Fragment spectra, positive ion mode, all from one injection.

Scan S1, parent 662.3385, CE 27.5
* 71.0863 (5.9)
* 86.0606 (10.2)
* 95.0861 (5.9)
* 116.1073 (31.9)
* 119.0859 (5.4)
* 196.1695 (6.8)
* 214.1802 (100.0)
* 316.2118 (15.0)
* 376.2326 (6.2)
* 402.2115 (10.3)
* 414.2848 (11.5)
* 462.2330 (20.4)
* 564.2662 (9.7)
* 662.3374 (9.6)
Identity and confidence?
Tentative formulas, best first: C31H52NO14+, score 0.70. If C31H52NO14+: main product ions: 564.2662 C25H42NO13+, 462.2330 C21H36NO10+, 414.2848 C22H40NO6+, 376.2326 C18H34NO7+, 316.2118 C16H30NO5+, 214.1802 C12H24NO2+, 196.1695 C12H22NO+, 119.0859 C9H11+, 95.0861 C7H11+, 71.0863 C5H11+.

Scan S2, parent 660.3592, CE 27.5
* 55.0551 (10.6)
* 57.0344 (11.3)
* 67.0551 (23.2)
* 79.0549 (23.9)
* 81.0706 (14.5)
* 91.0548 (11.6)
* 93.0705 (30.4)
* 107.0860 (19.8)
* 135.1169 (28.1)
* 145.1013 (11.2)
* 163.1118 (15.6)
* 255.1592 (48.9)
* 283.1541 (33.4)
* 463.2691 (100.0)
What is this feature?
Ion C32H54NO13+, likely [M+NH4]+ of C32H50O13; structure open. Estimated probability 0.81.
Fragment ions: 55.0551 C4H7+ | 57.0344 C3H5O+ | 67.0551 C5H7+ | 79.0549 C6H7+ | 81.0706 C6H9+ | 91.0548 C7H7+ | 93.0705 C7H9+ | 107.0860 C8H11+ | 135.1169 C10H15+ | 145.1013 C11H13+ | 163.1118 C11H15O+ | 255.1592 C14H23O4+ | 283.1541 C15H23O5+ | 463.2691 C26H39O7+

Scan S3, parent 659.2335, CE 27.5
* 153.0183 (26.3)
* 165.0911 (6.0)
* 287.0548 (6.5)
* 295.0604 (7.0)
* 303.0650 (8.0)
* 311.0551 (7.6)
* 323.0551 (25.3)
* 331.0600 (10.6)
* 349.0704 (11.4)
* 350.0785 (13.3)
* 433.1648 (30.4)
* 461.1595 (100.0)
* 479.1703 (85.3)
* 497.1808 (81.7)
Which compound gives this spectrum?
Ion C33H39O14+, likely [M+H]+ of C33H38O14; structure open. Estimated probability 0.84.
Fragment ions: 153.0183 C7H5O4+ | 165.0911 C10H13O2+ | 287.0548 C15H11O6+ | 295.0604 C17H11O5+ | 303.0650 C19H11O4+ | 311.0551 C17H11O6+ | 323.0551 C18H11O6+ | 331.0600 C20H11O5+ | 349.0704 C20H13O6+ | 350.0785 C20H14O6+• | 433.1648 C26H25O6+ | 461.1595 C27H25O7+ | 479.1703 C27H27O8+ | 497.1808 C27H29O9+

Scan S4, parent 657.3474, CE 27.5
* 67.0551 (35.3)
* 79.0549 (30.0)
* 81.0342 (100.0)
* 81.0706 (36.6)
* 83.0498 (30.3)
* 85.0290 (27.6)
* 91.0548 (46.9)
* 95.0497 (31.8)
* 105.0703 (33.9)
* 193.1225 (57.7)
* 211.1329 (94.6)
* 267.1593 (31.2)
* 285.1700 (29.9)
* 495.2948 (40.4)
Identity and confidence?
Ion C33H53O13+, likely [M+H]+ of C33H52O13; structure open. Estimated probability 0.75.
Fragment ions: 67.0551 C5H7+ | 79.0549 C6H7+ | 81.0342 C5H5O+ | 81.0706 C6H9+ | 83.0498 C5H7O+ | 85.0290 C4H5O2+ | 91.0548 C7H7+ | 95.0497 C6H7O+ | 105.0703 C8H9+ | 193.1225 C12H17O2+ | 211.1329 C12H19O3+ | 267.1593 C15H23O4+ | 285.1700 C15H25O5+ | 495.2948 C27H43O8+

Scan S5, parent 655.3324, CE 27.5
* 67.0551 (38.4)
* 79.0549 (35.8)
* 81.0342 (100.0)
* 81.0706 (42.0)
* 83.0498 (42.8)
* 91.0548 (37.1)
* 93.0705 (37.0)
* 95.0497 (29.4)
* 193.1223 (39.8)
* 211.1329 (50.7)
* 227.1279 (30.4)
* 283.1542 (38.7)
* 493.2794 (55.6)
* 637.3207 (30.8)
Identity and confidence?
Tentative composition C33H51O13+. Estimated probability 0.81.
Fragment ions: 67.0551 C5H7+ | 79.0549 C6H7+ | 81.0342 C5H5O+ | 81.0706 C6H9+ | 83.0498 C5H7O+ | 91.0548 C7H7+ | 93.0705 C7H9+ | 95.0497 C6H7O+ | 193.1223 C12H17O2+ | 211.1329 C12H19O3+ | 227.1279 C12H19O4+ | 283.1542 C15H23O5+ | 493.2794 C27H41O8+

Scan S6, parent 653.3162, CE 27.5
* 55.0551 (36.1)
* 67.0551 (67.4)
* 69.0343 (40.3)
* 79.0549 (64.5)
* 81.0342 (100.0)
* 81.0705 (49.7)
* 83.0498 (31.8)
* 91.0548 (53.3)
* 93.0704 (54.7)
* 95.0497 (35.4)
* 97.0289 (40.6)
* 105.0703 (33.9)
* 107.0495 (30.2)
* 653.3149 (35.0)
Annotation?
Fragments with one fitting formula: 107.0495 C7H7O+, 105.0703 C8H9+, 97.0289 C5H5O2+, 95.0497 C6H7O+, 93.0704 C7H9+, 91.0548 C7H7+, 83.0498 C5H7O+, 81.0705 C6H9+, 81.0342 C5H5O+, 79.0549 C6H7+, 69.0343 C4H5O+.

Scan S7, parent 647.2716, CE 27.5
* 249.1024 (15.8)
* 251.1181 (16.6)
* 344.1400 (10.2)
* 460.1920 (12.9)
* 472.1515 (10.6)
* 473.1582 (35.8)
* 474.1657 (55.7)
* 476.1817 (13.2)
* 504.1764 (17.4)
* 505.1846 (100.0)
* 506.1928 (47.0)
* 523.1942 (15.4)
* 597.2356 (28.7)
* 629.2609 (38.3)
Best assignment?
Tentative formulas, best first: C34H39N4O9+, score 0.25. Mass differences fit H2O to 629.2609.

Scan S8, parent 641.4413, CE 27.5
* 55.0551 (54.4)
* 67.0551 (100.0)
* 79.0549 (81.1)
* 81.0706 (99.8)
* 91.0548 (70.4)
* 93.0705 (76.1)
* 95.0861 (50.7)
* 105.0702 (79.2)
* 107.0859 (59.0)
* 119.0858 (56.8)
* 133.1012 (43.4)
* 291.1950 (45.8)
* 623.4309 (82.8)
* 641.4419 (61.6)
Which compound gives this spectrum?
Mass differences fit H2O to 623.4309. Fragments with one fitting formula: 133.1012 C10H13+, 119.0858 C9H11+, 107.0859 C8H11+, 105.0702 C8H9+, 95.0861 C7H11+, 93.0705 C7H9+, 91.0548 C7H7+, 81.0706 C6H9+, 79.0549 C6H7+.

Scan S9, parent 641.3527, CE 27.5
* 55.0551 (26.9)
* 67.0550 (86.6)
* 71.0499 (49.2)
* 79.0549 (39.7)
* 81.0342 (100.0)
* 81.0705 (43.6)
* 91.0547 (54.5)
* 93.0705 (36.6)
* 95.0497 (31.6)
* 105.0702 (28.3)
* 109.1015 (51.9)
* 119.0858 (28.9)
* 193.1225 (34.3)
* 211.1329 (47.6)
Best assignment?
Tentative composition C33H53O12+. Estimated probability 0.77.
Fragment ions: 55.0551 C4H7+ | 67.0550 C5H7+ | 71.0499 C4H7O+ | 79.0549 C6H7+ | 81.0342 C5H5O+ | 81.0705 C6H9+ | 91.0547 C7H7+ | 93.0705 C7H9+ | 95.0497 C6H7O+ | 105.0702 C8H9+ | 109.1015 C8H13+ | 119.0858 C9H11+ | 193.1225 C12H17O2+ | 211.1329 C12H19O3+

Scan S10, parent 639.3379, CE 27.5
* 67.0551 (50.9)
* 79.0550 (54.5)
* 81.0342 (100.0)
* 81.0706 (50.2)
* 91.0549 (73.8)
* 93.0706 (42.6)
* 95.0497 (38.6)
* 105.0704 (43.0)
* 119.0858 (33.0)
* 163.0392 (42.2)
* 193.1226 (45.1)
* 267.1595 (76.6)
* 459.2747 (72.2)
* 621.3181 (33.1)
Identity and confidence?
Tentative composition C33H51O12+. Estimated probability 0.81.
Fragment ions: 67.0551 C5H7+ | 79.0550 C6H7+ | 81.0342 C5H5O+ | 81.0706 C6H9+ | 91.0549 C7H7+ | 93.0706 C7H9+ | 95.0497 C6H7O+ | 105.0704 C8H9+ | 119.0858 C9H11+ | 163.0392 C9H7O3+ | 193.1226 C12H17O2+ | 267.1595 C15H23O4+ | 459.2747 C27H39O6+

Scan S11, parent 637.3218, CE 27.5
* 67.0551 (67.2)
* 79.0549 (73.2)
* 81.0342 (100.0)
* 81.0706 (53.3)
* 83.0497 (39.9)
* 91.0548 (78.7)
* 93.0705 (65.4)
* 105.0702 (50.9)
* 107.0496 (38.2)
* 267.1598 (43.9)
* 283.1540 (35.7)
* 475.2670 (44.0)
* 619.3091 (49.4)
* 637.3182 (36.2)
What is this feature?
Tentative composition C33H49O12+. Estimated probability 0.56.
Fragment ions: 67.0551 C5H7+ | 79.0549 C6H7+ | 81.0342 C5H5O+ | 81.0706 C6H9+ | 83.0497 C5H7O+ | 91.0548 C7H7+ | 93.0705 C7H9+ | 105.0702 C8H9+ | 107.0496 C7H7O+ | 267.1598 C15H23O4+ | 283.1540 C15H23O5+ | 637.3182 C33H49O12+ precursor

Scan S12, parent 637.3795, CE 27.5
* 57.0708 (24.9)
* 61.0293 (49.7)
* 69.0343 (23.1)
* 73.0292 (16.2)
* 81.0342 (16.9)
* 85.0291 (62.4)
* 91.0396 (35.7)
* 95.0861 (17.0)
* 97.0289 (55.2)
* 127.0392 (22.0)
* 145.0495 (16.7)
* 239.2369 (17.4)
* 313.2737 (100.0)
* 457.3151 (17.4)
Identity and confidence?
Tentative composition C31H57O13+.
Fragment ions: 57.0708 C4H9+ | 61.0293 C2H5O2+ | 69.0343 C4H5O+ | 73.0292 C3H5O2+ | 81.0342 C5H5O+ | 85.0291 C4H5O2+ | 91.0396 C3H7O3+ | 95.0861 C7H11+ | 97.0289 C5H5O2+ | 127.0392 C6H7O3+ | 145.0495 C6H9O4+ | 239.2369 C16H31O+ | 313.2737 C19H37O3+

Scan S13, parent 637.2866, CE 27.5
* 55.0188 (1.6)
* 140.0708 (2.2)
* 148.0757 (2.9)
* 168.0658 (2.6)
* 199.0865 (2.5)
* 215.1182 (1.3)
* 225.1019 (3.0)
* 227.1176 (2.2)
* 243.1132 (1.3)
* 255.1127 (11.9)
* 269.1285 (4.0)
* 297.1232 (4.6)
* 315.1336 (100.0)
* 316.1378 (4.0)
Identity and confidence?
Tentative composition C33H41N4O9+. Estimated probability 0.68.
Fragment ions: 255.1127 C15H15N2O2+ | 269.1285 C16H17N2O2+ | 297.1232 C17H17N2O3+ | 315.1336 C17H19N2O4+

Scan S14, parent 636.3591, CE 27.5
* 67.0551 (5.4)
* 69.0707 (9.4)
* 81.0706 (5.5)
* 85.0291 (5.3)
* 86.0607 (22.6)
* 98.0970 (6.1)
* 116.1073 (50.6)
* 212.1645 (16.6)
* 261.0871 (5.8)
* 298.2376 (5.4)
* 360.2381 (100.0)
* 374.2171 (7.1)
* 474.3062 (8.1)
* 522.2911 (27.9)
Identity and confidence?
Tentative composition C30H54NO13+. Estimated probability 0.63.
Fragment ions: 67.0551 C5H7+ | 69.0707 C5H9+ | 81.0706 C6H9+ | 85.0291 C4H5O2+ | 86.0607 C4H8NO+ | 98.0970 C6H12N+ | 116.1073 C6H14NO+ | 212.1645 C12H22NO2+ | 298.2376 C17H32NO3+ | 360.2381 C18H34NO6+ | 374.2171 C18H32NO7+ | 474.3062 C24H44NO8+ | 522.2911 C24H44NO11+

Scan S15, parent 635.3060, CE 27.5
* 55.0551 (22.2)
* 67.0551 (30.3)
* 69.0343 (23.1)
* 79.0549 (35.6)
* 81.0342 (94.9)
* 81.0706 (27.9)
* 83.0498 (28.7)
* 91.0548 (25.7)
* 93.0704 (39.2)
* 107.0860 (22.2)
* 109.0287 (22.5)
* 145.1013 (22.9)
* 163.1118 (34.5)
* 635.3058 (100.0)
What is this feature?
Tentative formulas, best first: C33H47O12+, score 0.54. The first would be C33H46O12 as [M+H]+. If C33H47O12+: peaks explained: 163.1118 C11H15O+, 145.1013 C11H13+, 109.0287 C6H5O2+, 107.0860 C8H11+, 93.0704 C7H9+, 91.0548 C7H7+, 83.0498 C5H7O+, 81.0706 C6H9+, 81.0342 C5H5O+, 79.0549 C6H7+, 69.0343 C4H5O+, 67.0551 C5H7+, 55.0551 C4H7+.

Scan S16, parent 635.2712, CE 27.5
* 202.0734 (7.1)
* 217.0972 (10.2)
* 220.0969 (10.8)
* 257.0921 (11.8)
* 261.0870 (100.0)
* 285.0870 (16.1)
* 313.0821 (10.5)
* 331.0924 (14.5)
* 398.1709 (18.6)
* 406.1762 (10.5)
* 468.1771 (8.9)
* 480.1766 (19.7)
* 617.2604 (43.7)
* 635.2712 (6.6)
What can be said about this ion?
Tentative formulas, best first: C33H39N4O9+, score 0.35. Mass differences fit H2O to 617.2604.

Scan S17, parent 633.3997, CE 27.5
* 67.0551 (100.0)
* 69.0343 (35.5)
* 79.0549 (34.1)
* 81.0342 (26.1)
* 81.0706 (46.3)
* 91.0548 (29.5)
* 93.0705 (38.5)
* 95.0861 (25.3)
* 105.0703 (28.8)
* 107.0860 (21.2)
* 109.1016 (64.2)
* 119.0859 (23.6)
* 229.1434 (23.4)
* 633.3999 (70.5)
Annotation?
Fragments with one fitting formula: 119.0859 C9H11+, 109.1016 C8H13+, 107.0860 C8H11+, 105.0703 C8H9+, 95.0861 C7H11+, 93.0705 C7H9+, 91.0548 C7H7+, 81.0706 C6H9+, 81.0342 C5H5O+, 79.0549 C6H7+, 69.0343 C4H5O+.

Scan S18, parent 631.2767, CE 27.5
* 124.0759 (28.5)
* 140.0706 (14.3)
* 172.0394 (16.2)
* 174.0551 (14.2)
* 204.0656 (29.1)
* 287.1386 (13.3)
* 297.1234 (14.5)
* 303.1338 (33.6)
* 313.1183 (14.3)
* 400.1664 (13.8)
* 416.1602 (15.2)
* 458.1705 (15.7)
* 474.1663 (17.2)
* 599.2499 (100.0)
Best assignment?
Tentatively C=CC1=C(C)C(=Cc2[nH]c(C3c4[nH]c(CC5NC(=O)C(C)=C5CCO)c(C)c4C(=O)C3C(=O)OC)c(CCC(=O)O)c2C)NC1=O or a related isomer (C34H38N4O8, [M+H]+). Likely class: Tetrapyrroles and derivatives. Estimated probability 0.50.
Fragment ions: 124.0759 C7H10NO+ | 140.0706 C7H10NO2+ | 172.0394 C10H6NO2+ | 174.0551 C10H8NO2+ | 204.0656 C11H10NO3+ | 287.1386 C16H19N2O3+ | 297.1234 C17H17N2O3+ | 303.1338 C16H19N2O4+ | 313.1183 C17H17N2O4+ | 400.1664 C24H22N3O3+ | 416.1602 C24H22N3O4+ | 458.1705 C26H24N3O5+ | 474.1663 C26H24N3O6+ | 599.2499 C33H35N4O7+ loss of CH4O
Structure candidates for C34H38N4O8 [M+H]+, most likely first: 40% C=CC1=C(C)C(=Cc2[nH]c(C3c4[nH]c(CC5NC(=O)C(C)=C5CCO)c(C)c4C(=O)C3C(=O)OC)c(CCC(=O)O)c2C)NC1=O | 3% C=CC1=C(C)C(c2[nH]c(C3c4[nH]c(Cc5[nH]c(C=O)c(C)c5CCO)c(C)c4C(=O)C3C(=O)OC)c(CCC(=O)O)c2C)NC1=O | 57% other

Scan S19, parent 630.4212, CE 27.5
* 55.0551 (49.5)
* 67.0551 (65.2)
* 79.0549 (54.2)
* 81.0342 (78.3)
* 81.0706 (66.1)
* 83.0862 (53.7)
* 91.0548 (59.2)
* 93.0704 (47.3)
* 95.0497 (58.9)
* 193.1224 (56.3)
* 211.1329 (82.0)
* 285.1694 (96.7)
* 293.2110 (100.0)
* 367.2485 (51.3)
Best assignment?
Tentative composition C33H60NO10+. Estimated probability 0.63.
Fragment ions: 55.0551 C4H7+ | 67.0551 C5H7+ | 79.0549 C6H7+ | 81.0342 C5H5O+ | 81.0706 C6H9+ | 83.0862 C6H11+ | 91.0548 C7H7+ | 93.0704 C7H9+ | 95.0497 C6H7O+ | 193.1224 C12H17O2+ | 211.1329 C12H19O3+ | 285.1694 C15H25O5+ | 293.2110 C18H29O3+ | 367.2485 C21H35O5+

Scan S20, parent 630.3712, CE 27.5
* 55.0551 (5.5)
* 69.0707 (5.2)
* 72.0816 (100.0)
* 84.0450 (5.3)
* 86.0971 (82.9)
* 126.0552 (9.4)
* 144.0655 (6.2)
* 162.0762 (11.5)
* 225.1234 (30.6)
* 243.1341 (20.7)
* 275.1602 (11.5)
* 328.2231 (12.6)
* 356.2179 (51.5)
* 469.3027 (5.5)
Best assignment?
Fragments with one fitting formula: 144.0655 C6H10NO3+, 126.0552 C6H8NO2+, 86.0971 C5H12N+, 84.0450 C4H6NO+, 72.0816 C4H10N+, 69.0707 C5H9+.

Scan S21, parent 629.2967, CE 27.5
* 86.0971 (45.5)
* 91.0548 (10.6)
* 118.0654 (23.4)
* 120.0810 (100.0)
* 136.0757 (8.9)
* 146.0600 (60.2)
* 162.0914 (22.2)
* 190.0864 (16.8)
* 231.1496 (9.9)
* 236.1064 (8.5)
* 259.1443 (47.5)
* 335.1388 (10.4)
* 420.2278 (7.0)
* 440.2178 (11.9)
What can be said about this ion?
Ion C35H41N4O7+, likely [M+H]+ of C35H40N4O7; structure open. Likely class: Carboxylic acids and derivatives. Estimated probability 0.83.
Fragment ions: 86.0971 C5H12N+ | 91.0548 C7H7+ | 118.0654 C8H8N+ | 120.0810 C8H10N+ | 136.0757 C8H10NO+ | 146.0600 C9H8NO+ | 162.0914 C10H12NO+ | 190.0864 C11H12NO2+ | 231.1496 C14H19N2O+ | 259.1443 C15H19N2O2+ | 335.1388 C20H19N2O3+ | 420.2278 C25H30N3O3+ | 440.2178 C24H30N3O5+

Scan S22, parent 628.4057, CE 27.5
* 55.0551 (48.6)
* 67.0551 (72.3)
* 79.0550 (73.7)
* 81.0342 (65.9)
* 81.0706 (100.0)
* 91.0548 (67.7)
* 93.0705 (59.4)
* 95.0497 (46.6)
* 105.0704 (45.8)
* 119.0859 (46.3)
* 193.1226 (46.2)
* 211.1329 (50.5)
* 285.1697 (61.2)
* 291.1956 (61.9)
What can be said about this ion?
Fragments with one fitting formula: 119.0859 C9H11+, 105.0704 C8H9+, 95.0497 C6H7O+, 93.0705 C7H9+, 91.0548 C7H7+, 81.0706 C6H9+, 81.0342 C5H5O+, 79.0550 C6H7+.

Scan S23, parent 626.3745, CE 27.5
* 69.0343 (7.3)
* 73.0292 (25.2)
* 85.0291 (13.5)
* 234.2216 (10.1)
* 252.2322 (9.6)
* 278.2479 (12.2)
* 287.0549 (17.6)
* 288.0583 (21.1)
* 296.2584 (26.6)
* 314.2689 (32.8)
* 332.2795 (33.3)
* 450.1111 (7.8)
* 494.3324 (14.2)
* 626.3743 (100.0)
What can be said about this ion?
Tentative composition C29H56NO13+. Estimated probability 0.82.
Fragment ions: 69.0343 C4H5O+ | 73.0292 C3H5O2+ | 85.0291 C4H5O2+ | 234.2216 C16H28N+ | 252.2322 C16H30NO+ | 278.2479 C18H32NO+ | 287.0549 C15H11O6+ | 296.2584 C18H34NO2+ | 314.2689 C18H36NO3+ | 332.2795 C18H38NO4+ | 494.3324 C24H48NO9+ | 626.3743 C29H56NO13+ precursor

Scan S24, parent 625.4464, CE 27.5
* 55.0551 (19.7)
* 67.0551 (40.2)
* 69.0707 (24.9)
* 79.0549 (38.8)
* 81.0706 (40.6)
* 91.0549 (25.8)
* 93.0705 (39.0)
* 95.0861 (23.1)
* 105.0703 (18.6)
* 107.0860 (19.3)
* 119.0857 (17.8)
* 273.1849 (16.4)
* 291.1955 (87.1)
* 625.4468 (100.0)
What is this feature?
Tentative composition C39H61O6+. Estimated probability 0.56.
Fragment ions: 55.0551 C4H7+ | 67.0551 C5H7+ | 69.0707 C5H9+ | 79.0549 C6H7+ | 81.0706 C6H9+ | 91.0549 C7H7+ | 93.0705 C7H9+ | 95.0861 C7H11+ | 105.0703 C8H9+ | 107.0860 C8H11+ | 119.0857 C9H11+ | 273.1849 C18H25O2+ | 291.1955 C18H27O3+ | 625.4468 C39H61O6+ precursor

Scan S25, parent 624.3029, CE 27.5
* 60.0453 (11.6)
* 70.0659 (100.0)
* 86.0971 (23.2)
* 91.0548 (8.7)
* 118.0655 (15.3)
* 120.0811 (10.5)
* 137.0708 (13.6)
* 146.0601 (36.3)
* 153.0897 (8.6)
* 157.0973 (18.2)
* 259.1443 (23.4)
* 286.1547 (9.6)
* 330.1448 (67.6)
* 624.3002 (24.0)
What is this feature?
Tentative composition C32H42N5O8+. Estimated probability 0.68.
Fragment ions: 60.0453 C2H6NO+ | 70.0659 C4H8N+ | 86.0971 C5H12N+ | 91.0548 C7H7+ | 118.0655 C8H8N+ | 120.0811 C8H10N+ | 137.0708 C7H9N2O+ | 146.0601 C9H8NO+ | 157.0973 C7H13N2O2+ | 259.1443 C15H19N2O2+ | 286.1547 C16H20N3O2+ | 330.1448 C17H20N3O4+ | 624.3002 C32H42N5O8+ precursor

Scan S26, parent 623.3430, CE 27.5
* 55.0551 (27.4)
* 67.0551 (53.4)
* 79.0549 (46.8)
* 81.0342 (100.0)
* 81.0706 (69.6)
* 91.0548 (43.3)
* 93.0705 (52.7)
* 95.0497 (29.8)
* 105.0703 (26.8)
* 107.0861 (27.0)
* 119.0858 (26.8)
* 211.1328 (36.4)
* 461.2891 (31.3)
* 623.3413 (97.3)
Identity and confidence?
Tentative composition C33H51O11+. Estimated probability 0.56.
Fragment ions: 55.0551 C4H7+ | 67.0551 C5H7+ | 79.0549 C6H7+ | 81.0342 C5H5O+ | 81.0706 C6H9+ | 91.0548 C7H7+ | 93.0705 C7H9+ | 95.0497 C6H7O+ | 105.0703 C8H9+ | 107.0861 C8H11+ | 119.0858 C9H11+ | 211.1328 C12H19O3+ | 461.2891 C27H41O6+ | 623.3413 C33H51O11+ precursor

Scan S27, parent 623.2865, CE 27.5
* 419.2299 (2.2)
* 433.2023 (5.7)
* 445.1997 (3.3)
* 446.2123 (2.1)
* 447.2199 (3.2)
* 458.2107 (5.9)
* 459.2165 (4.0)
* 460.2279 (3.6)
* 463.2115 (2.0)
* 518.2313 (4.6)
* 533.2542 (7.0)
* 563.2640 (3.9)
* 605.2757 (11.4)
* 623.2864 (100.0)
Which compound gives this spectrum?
Tentative composition C36H39N4O6+. Estimated probability 0.63.
Fragment ions: 419.2299 C21H31N4O5+ | 445.1997 C26H27N3O4+• | 446.2123 C31H28NO2+ | 447.2199 C29H27N4O+ | 460.2279 C32H30NO2+ | 518.2313 C29H32N3O6+ | 605.2757 C36H37N4O5+ loss of H2O | 623.2864 C36H39N4O6+ precursor

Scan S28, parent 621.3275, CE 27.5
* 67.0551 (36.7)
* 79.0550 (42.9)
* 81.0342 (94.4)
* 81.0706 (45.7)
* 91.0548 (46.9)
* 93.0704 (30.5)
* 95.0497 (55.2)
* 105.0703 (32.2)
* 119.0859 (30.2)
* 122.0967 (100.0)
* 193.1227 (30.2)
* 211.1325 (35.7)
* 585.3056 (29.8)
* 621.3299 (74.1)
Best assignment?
Fragments with one fitting formula: 122.0967 C8H12N+, 119.0859 C9H11+, 105.0703 C8H9+, 95.0497 C6H7O+, 93.0704 C7H9+, 91.0548 C7H7+, 81.0706 C6H9+, 81.0342 C5H5O+, 79.0550 C6H7+.

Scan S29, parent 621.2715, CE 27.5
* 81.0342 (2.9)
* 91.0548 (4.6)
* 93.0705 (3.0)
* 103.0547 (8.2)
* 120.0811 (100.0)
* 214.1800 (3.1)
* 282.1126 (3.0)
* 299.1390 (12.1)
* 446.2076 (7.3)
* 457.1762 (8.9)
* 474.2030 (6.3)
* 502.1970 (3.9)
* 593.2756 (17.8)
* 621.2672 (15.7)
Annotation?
Tentative composition C36H37N4O6+. Estimated probability 0.61.
Fragment ions: 91.0548 C7H7+ | 103.0547 C8H7+ | 120.0811 C8H10N+ | 299.1390 C17H19N2O3+ | 446.2076 C26H28N3O4+ | 457.1762 C27H25N2O5+ | 474.2030 C27H28N3O5+ | 593.2756 C35H37N4O5+ loss of CO | 621.2672 C36H37N4O6+ precursor

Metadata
Study organism: Causonis japonica
Mass spectrometer: Q Exactive
Study: Reference metabolome of Causonis japonica, several tissues, redundant spectra removed
